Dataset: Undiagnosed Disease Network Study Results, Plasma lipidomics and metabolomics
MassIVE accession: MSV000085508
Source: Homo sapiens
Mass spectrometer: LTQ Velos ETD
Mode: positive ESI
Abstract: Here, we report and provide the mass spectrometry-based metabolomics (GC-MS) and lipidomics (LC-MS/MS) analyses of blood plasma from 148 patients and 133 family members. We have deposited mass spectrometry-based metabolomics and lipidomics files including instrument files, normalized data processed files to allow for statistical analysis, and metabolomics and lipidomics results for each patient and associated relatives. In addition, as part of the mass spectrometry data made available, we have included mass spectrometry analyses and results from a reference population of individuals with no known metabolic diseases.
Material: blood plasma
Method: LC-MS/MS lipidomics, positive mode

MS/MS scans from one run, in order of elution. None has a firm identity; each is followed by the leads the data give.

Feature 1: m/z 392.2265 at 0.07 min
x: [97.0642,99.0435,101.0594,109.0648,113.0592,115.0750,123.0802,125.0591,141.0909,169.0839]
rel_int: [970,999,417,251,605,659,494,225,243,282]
ann: ["C6H9O+","C5H7O2+","C5H9O2+","C7H9O+","C6H9O2+","C6H11O2+","C8H11O+","C7H9O2+","C8H13O2+",null]
Result: Best ion formula, uncertain: C18H34NO8+. Confidence 0.64.

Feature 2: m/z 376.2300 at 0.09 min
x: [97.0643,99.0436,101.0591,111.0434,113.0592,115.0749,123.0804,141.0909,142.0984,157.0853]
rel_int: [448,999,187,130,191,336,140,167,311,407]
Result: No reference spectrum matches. Ranked ion formulas (unconfirmed): C16H35NNaO7+ (score 0.74, explains 97%). Top candidate: [M+Na]+ of C16H35NO7. If C16H35NNaO7+: fragment formulas: 157.0853 C8H13O3+, 141.0909 C8H13O2+, 123.0804 C8H11O+, 115.0749 C6H11O2+, 113.0592 C6H9O2+, 111.0434 C6H7O2+, 101.0591 C5H9O2+, 99.0436 C5H7O2+, 97.0643 C6H9O+.

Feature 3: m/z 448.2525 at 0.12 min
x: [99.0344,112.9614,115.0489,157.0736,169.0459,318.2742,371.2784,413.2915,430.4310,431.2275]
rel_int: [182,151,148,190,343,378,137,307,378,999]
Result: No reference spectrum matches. No confident formula. Neutral losses: NH3 to 431.2275.

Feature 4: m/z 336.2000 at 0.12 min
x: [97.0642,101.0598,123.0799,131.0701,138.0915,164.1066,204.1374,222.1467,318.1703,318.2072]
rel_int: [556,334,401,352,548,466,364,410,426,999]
ann: ["C6H9O+","C5H9O2+","C8H11O+","C6H11O3+","C8H12NO+","C10H14NO+","C13H18NO+",null,null,null]
Result: Best ion formula, uncertain: C15H30NO7+. This ion alone may not settle the call. Confidence 0.69.

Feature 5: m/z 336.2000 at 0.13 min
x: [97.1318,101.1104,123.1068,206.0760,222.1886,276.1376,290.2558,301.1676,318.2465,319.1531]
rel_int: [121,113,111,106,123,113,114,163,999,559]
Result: Best ion formula, uncertain: C15H30NO7+. This ion alone may not settle the call. Much of the strong signal is not assigned to this ion.

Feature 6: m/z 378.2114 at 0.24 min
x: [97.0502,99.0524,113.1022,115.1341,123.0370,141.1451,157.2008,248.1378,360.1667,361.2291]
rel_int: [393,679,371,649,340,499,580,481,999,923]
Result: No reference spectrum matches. No confident formula. Small ions: 97.0502 C3H5N4+.

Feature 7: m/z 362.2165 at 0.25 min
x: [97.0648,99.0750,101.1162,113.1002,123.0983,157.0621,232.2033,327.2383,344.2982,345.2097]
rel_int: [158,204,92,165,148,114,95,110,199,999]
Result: The ion is C17H32NO7+. This scan alone may not settle the call. Much of the strong signal is not assigned to this ion.

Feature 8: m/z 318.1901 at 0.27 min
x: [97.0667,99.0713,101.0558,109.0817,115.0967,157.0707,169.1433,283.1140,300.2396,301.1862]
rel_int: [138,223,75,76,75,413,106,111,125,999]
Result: The ion is C15H28NO6+. This scan alone may not settle the call. Much of the strong signal is not assigned to this ion.

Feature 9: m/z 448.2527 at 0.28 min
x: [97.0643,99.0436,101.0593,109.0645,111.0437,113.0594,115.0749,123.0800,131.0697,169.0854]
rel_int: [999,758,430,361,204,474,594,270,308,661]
ann: ["C6H9O+","C5H7O2+","C5H9O2+","C7H9O+","C6H7O2+","C6H9O2+","C6H11O2+","C8H11O+","C6H11O3+","C9H13O3+"]
Result: Best ion formula, uncertain: C21H38NO9+. Confidence 0.59.

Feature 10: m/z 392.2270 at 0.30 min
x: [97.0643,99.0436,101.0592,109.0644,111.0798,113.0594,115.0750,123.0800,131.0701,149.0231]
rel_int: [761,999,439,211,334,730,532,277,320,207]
ann: ["C6H9O+","C5H7O2+","C5H9O2+","C7H9O+","C7H11O+","C6H9O2+","C6H11O2+","C8H11O+","C6H11O3+","C8H5O3+"]
Result: Best ion formula, uncertain: C18H34NO8+. Confidence 0.64.

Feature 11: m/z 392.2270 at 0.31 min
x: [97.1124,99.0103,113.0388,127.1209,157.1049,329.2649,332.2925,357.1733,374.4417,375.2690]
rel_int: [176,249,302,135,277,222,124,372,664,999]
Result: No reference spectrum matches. No confident formula. Small ions: 113.0388 C9H5+.

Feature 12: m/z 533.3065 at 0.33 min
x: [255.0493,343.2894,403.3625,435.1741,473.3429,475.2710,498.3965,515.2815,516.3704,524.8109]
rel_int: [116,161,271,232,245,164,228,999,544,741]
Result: Best ion formula, uncertain: C30H45O8+. This scan alone may not settle the call. Much of the strong signal is not assigned to this ion.

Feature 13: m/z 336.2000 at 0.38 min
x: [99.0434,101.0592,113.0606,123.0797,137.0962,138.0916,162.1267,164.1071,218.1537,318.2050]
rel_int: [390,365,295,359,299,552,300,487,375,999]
ann: ["C5H7O2+","C5H9O2+",null,"C8H11O+","C9H13O+","C8H12NO+","C11H16N+","C10H14NO+","C14H20NO+",null]
Result: Best ion formula, uncertain: C15H30NO7+. This ion alone may not settle the call. Confidence 0.63.

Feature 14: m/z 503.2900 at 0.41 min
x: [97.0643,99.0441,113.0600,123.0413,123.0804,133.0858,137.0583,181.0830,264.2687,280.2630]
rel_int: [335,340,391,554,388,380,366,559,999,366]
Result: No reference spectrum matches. No confident formula. Small ions: 133.0858 C6H13O3+, 123.0804 C8H11O+, 113.0600 C6H9O2+, 99.0441 C5H7O2+, 97.0643 C6H9O+. Commonly read as 133.0858 (polyethylene glycol unit), though other structures fit.

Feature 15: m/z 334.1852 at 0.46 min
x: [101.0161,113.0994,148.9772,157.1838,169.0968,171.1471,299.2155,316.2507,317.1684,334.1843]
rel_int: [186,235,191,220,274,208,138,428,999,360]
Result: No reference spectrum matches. No confident formula. Small ions: 169.0968 C8H13N2O2+.
